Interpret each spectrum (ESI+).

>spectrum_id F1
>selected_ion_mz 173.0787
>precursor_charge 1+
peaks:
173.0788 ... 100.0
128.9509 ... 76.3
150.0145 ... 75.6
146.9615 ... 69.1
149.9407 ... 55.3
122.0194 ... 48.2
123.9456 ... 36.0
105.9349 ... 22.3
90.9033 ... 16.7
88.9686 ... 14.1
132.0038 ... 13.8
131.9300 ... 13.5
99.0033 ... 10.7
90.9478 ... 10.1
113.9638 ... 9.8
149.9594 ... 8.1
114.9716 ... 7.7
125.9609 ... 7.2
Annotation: Ion formula probably C6H14NaO4+. The call may need more than this one scan. Some main peaks are unassigned, so the spectrum may be mixed. Observed at 0.7 min.

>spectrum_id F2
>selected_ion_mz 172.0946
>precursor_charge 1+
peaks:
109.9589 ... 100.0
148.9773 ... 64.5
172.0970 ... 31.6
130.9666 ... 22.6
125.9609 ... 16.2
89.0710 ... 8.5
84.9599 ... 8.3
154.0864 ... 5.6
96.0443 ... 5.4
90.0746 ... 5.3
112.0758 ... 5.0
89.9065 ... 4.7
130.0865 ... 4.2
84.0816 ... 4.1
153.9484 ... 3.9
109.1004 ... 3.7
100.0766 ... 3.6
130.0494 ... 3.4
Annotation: Small ions: 96.0443 C5H6NO+. Observed at 0.6 min.

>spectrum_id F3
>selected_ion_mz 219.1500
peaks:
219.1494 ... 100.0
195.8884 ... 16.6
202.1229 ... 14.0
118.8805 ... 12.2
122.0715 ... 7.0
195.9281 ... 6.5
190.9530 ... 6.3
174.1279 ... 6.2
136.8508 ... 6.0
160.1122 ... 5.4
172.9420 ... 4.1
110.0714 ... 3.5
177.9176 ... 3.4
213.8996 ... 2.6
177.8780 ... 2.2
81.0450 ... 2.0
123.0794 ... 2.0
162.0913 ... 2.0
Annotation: Ion formula probably C13H19N2O+. The call may need more than this one scan. Observed at 0.7 min.

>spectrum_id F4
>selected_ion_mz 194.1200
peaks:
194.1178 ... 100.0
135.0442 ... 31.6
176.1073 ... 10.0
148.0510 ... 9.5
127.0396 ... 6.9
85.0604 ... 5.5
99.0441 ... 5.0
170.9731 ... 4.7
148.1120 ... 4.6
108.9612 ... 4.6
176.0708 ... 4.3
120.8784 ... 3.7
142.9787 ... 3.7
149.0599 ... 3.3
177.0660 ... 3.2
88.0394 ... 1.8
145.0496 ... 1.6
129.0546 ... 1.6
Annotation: Ion C11H16NO2+, likely [M+H]+ of C11H15NO2; structure open. Observed at 0.7 min.
Peak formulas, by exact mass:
- 88.0394: C3H6NO2+ loss of C8H10
- 99.0441: C5H7O2+ loss of C6H9N
- 135.0442: C8H7O2+ loss of C3H9N
- 148.1120: C10H14N+ loss of CH2O2
- 149.0599: C9H9O2+ loss of C2H7N
- 176.1073: C11H14NO+ loss of H2O
- 194.1178: precursor

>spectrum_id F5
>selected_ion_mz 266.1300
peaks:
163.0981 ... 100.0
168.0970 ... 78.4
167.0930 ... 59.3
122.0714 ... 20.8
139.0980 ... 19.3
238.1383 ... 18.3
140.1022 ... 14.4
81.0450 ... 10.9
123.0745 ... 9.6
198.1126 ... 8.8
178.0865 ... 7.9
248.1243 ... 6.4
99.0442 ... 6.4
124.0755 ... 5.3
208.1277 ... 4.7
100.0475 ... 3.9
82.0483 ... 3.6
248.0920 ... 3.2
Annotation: Small ions: 124.0755 C7H10NO+, 122.0714 C6H8N3+, 81.0450 C4H5N2+. Observed at 0.7 min.

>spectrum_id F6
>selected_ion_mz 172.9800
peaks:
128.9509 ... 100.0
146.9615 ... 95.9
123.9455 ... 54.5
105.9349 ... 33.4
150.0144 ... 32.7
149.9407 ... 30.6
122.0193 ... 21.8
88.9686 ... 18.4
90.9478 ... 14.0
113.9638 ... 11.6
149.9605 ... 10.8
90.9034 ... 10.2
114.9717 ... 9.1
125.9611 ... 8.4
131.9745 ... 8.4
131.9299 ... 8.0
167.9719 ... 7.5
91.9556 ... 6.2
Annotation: Reads as inorganic or metal-containing ion. Observed at 0.7 min.

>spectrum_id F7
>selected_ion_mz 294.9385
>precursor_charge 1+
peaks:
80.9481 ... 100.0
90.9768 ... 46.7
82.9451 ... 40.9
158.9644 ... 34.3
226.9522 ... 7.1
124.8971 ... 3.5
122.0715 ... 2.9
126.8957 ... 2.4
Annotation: Reads as inorganic or metal-containing ion. Observed at 0.6 min.

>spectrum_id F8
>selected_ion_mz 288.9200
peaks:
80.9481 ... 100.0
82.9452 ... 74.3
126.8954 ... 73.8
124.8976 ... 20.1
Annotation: Reads as inorganic or metal-containing ion. Observed at 0.6 min.

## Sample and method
Organism or sample type: Pseudo-nitzschia subpacifica
Instrument: Q-Exactive
This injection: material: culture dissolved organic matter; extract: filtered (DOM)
Data set: Pseudonitzschia Metabolomes
Keywords: Pseudonitzschia, DOM, Non-targted metabolomics
MassIVE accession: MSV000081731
